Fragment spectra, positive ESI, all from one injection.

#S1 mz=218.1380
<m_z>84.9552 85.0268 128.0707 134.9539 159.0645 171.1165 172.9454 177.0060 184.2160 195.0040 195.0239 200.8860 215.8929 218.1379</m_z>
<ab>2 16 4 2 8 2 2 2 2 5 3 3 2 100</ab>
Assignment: Composition C10H20NO4+; not identified further. Retention 0.8 min.

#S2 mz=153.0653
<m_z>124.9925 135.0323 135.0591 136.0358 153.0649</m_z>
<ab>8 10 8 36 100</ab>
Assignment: Likely formula C7H8N2O2 ([M+H]+, ion C7H9N2O2+). Retention 0.8 min.

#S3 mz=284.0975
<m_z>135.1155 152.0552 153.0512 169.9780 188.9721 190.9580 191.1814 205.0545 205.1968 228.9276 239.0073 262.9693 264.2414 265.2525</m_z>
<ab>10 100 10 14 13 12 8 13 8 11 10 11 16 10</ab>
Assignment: Composition C10H14N5O5+; not identified further. This scan alone may not settle the call. Retention 0.9 min.

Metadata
Sample origin: Mus musculus
Instrument: maXis
Preparation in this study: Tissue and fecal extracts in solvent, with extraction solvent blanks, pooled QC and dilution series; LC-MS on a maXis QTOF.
Project: CalTech murine model autism study
